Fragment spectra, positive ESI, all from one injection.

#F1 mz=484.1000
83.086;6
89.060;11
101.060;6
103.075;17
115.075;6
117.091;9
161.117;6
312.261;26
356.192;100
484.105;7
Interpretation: Low-mass fragments fit 161.117 C8H17O3+, 117.091 C6H13O2+, 115.075 C6H11O2+, 103.075 C5H11O2+, 101.060 C5H9O2+, 89.060 C4H9O2+, 83.086 C6H11+. Formula: undetermined. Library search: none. Retention time: 594 s.

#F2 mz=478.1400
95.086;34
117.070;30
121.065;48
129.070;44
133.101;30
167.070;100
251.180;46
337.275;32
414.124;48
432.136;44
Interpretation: Precursor loses CH2O2 to 432.136, CH2O2 + H2O to 414.124. Low-mass fragments fit 167.070 C9H11O3+, 133.101 C10H13+, 129.070 C10H9+, 121.065 C8H9O+, 117.070 C9H9+, 95.086 C7H11+. Formula: undetermined. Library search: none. Retention time: 595 s.

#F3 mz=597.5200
87.044;4
101.060;4 C5H9O2+
103.075;4
115.087;100 C5H11N2O+
116.071;9 C5H10NO2+
319.275;8 C20H35N2O+
337.285;31 C20H37N2O2+
338.269;7 C20H36NO3+
355.296;16 C20H39N2O3+
597.521;24 precursor
Interpretation: C35H69N2O5+; most likely C35H68N2O5 as [M+H]+. No structure assigned. Likely class: Carboxylic acids and derivatives. Retention time: 603 s.
Chance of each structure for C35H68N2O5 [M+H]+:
0.07 CCCCCCCCCCCCC(CC(=O)NC(CCCN)C(=O)O)OC(=O)CCCCCCCCCCCC(C)C (in silico)
0.05 CC(C)CCCCCCCCCCCC(=O)OC(CCCCCCCCCC(C)C)CC(=O)NC(CCCN)C(=O)O (in silico)
0.88 none of these

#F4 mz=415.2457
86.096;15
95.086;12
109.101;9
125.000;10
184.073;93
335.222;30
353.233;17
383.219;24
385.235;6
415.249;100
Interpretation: Precursor loses CH4O to 383.219. Low-mass fragments fit 109.101 C8H13+, 95.086 C7H11+, 86.096 C5H12N+. Formula: undetermined. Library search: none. Retention time: 604 s.

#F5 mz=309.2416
81.070;68 C6H9+
83.086;22 C6H11+
95.086;71 C7H11+
107.086;22 C8H11+
109.101;60 C8H13+
121.101;24 C9H13+
123.117;24 C9H15+
249.186;30 C16H25O2+
291.195;100
309.242;79 precursor
Interpretation: Composition C19H33O3+; not identified further. Retention time: 613 s.

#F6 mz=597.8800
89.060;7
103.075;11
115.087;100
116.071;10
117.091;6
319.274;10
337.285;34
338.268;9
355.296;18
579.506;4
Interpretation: Low-mass fragments fit 117.091 C6H13O2+, 116.071 C5H10NO2+, 115.087 C5H11N2O+, 103.075 C5H11O2+, 89.060 C4H9O2+. Formula: undetermined. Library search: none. Retention time: 614 s.

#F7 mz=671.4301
119.086;30 C9H11+
121.101;36 C9H13+
133.101;29 C10H13+
149.096;79 C10H13O+
161.096;30 C11H13O+
165.091;45 C10H13O2+
203.143;66 C14H19O+
221.154;70 C14H21O2+
251.164;36 C15H23O3+
671.432;100 precursor
Interpretation: C43H59O6+; most likely C43H58O6 as [M+H]+. No structure assigned. Retention time: 616 s.

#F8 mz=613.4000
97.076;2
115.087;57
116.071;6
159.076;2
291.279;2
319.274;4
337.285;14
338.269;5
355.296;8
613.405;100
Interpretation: Candidate ion formulas, none certain: C39H53N2O4+ (score 0.51, explains 94%). If C39H53N2O4+: fragments: 355.296 C20H39N2O3+, 338.269 C20H36NO3+, 337.285 C20H37N2O2+, 319.274 C20H35N2O+, 116.071 C5H10NO2+, 115.087 C5H11N2O+. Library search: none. Retention time: 632 s.

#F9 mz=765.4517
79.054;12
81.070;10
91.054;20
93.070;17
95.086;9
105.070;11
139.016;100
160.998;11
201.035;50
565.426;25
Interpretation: Low-mass fragments fit 105.070 C8H9+, 95.086 C7H11+, 93.070 C7H9+, 91.054 C7H7+, 81.070 C6H9+, 79.054 C6H7+. Formula: undetermined. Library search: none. Retention time: 632 s.

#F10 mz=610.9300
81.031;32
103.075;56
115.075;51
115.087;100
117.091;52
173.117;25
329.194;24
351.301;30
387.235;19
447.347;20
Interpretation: Low-mass fragments fit 173.117 C9H17O3+, 117.091 C6H13O2+, 115.087 C5H11N2O+, 115.075 C6H11O2+, 103.075 C5H11O2+. Formula: undetermined. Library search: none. Retention time: 634 s.

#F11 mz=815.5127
79.055;4 C6H7+
91.054;8 C7H7+
93.070;4 C7H9+
105.070;6 C8H9+
131.086;4 C10H11+
139.016;28
184.074;5 C9H12O4+•
201.035;14
615.437;8
815.514;100 precursor
Interpretation: Tentatively CCCCCCCCCc1ccc(OCCOCCOCCOCCOCCOCCOCCOCCOCCOCCOCCOCCOCCO)cc1 or a related isomer (C41H76O14, [M+Na]+). Another ion of the same compound would help confirm this. Retention time: 636 s.

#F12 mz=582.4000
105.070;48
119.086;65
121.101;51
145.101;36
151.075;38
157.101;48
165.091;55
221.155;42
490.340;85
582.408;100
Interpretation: Ion formula probably C40H53O3+. The selected precursor is its M+1 isotope peak. Retention time: 637 s.

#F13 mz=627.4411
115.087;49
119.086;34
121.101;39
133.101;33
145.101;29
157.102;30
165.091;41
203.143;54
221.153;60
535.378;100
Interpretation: Candidate ion formulas, none certain: C42H59O4+ (score 0.73, explains 94%). The first would be C42H58O4 as [M+H]+. If C42H59O4+: main product ions: 535.378 C35H51O4+, 221.153 C14H21O2+, 203.143 C14H19O+, 165.091 C10H13O2+, 157.102 C12H13+, 145.101 C11H13+, 133.101 C10H13+, 121.101 C9H13+, 119.086 C9H11+. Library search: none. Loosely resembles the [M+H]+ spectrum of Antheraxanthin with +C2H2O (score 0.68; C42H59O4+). Retention time: 643 s.

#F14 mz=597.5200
95.086;3
115.087;100 C5H11N2O+
116.071;9 C5H10NO2+
319.274;9 C20H35N2O+
337.285;31 C20H37N2O2+
338.269;8 C20H36NO3+
355.296;17 C20H39N2O3+
357.311;3
579.510;4 C35H67N2O4+
597.520;24 precursor
Interpretation: C35H69N2O5+; most likely C35H68N2O5 as [M+H]+. No structure assigned. Retention time: 644 s.
Chance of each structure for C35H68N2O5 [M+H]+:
0.07 CCCCCCCCCCCCC(CC(=O)NC(CCCN)C(=O)O)OC(=O)CCCCCCCCCCCC(C)C (in silico)
0.05 CC(C)CCCCCCCCCCCC(=O)OC(CCCCCCCCCC(C)C)CC(=O)NC(CCCN)C(=O)O (in silico)
0.88 none of these

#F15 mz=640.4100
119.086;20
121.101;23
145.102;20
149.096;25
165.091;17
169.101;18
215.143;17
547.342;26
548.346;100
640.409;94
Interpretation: Low-mass fragments fit 169.101 C13H13+, 149.096 C10H13O+, 145.102 C11H13+, 121.101 C9H13+, 119.086 C9H11+. Formula: undetermined. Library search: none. Retention time: 647 s.

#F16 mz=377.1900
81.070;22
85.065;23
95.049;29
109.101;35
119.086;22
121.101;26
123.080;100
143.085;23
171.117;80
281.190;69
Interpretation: Low-mass fragments fit 171.117 C13H15+, 143.085 C11H11+, 123.080 C8H11O+, 121.101 C9H13+, 119.086 C9H11+, 109.101 C8H13+, 95.049 C6H7O+, 85.065 C5H9O+, 81.070 C6H9+. Candidate ion formulas, none certain: C20H29N2O3S+ (score 0.17, explains 96%). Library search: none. Retention time: 649 s.

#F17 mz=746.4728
86.097;43 C5H12N+
91.054;11 C7H7+
93.070;10 C7H9+
139.016;9
146.982;100 C2H5NaO4P+
184.074;12
541.424;10
563.408;89
687.399;37 C37H61NaO8P+
746.474;35 precursor
Interpretation: C40H70NNaO8P+; most likely C40H70NO8P as [M+Na]+. No structure assigned. Likely class: Glycerophospholipids. Retention time: 653 s.

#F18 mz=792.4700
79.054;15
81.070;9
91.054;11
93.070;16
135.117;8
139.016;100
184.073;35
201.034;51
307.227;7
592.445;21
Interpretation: Low-mass fragments fit 135.117 C10H15+, 93.070 C7H9+, 91.054 C7H7+, 81.070 C6H9+, 79.054 C6H7+. Formula: undetermined. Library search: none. Retention time: 658 s.

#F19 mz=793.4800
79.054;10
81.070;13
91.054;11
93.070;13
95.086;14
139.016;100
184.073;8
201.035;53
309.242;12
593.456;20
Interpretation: Low-mass fragments fit 95.086 C7H11+, 93.070 C7H9+, 91.054 C7H7+, 81.070 C6H9+, 79.054 C6H7+. Formula: undetermined. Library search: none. Retention time: 658 s.

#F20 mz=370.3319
88.076;60 C4H10NO+
106.086;100 C4H12NO2+
135.116;9 C10H15+
202.087;12
224.119;6
250.755;6
260.852;6
309.277;21
314.210;7
335.295;36 C22H39O2+
Interpretation: Probably FA 18:1 amide of diethanolamine, C22H43NO3, as [M+H]+. Retention time: 660 s.

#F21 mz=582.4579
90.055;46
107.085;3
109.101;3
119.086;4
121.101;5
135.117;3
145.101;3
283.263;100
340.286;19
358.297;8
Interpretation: Candidate ion formulas, none certain: C30H64NO9+ (score 0.76, explains 70%). If C30H64NO9+: peaks explained: 283.263 C18H35O2+, 121.101 C9H13+. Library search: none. Retention time: 686 s.

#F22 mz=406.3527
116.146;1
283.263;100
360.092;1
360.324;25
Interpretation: C22H48NO5+; most likely C22H44O5 as [M+NH4]+. No structure assigned. Some main peaks are unassigned, so the spectrum may be mixed. Retention time: 687 s.

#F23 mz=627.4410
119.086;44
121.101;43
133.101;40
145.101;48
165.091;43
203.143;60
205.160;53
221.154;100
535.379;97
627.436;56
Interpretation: Candidate ion formulas, none certain: C42H59O4+ (score 0.64, explains 90%). The first would be C42H58O4 as [M+H]+. If C42H59O4+: peaks explained: 535.379 C35H51O4+, 221.154 C14H21O2+, 205.160 C14H21O+, 203.143 C14H19O+, 165.091 C10H13O2+, 145.101 C11H13+, 133.101 C10H13+, 121.101 C9H13+, 119.086 C9H11+. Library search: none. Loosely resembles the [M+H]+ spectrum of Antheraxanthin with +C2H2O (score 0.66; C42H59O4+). Retention time: 693 s.

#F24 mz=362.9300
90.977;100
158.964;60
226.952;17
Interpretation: Likely salt cluster ion: C2H9O10SNa6+. Retention time: 714 s.

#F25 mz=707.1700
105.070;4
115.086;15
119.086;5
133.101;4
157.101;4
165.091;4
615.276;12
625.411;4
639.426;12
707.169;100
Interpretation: Low-mass fragments fit 165.091 C10H13O2+, 157.101 C12H13+, 133.101 C10H13+, 119.086 C9H11+, 115.086 C5H11N2O+, 105.070 C8H9+. Formula: undetermined. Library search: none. Retention time: 720 s.

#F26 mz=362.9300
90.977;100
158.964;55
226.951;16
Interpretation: Likely salt cluster ion: C2H9O10SNa6+. Retention time: 777 s.

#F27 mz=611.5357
115.087;100 C5H11N2O+
116.071;8 C5H10NO2+
130.086;10 C6H12NO2+
333.290;5 C21H37N2O+
337.286;11 C20H37N2O2+
351.301;26 C21H39N2O2+
352.285;13 C21H38NO3+
369.311;24 C21H41N2O3+
593.526;6 C36H69N2O4+
611.536;36 precursor
Interpretation: Tentatively 5-amino-2-(7-octadecanoyloxytridecanoylamino)pentanoic acid, CCCCCCCCCCCCCCCCCC(=O)OC(CCCCCC)CCCCCC(=O)NC(CCCN)C(=O)O or a related isomer (C36H70N2O5, [M+H]+). Retention time: 783 s.

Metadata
Source: Pseudo-nitzschia subpacifica
MS platform: Q-Exactive
Study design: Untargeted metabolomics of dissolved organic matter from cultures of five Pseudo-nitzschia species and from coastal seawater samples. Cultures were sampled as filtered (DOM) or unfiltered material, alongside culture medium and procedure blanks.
Material: culture dissolved organic matter
Extract: unfiltered
Project: Pseudonitzschia Metabolomes
Accession: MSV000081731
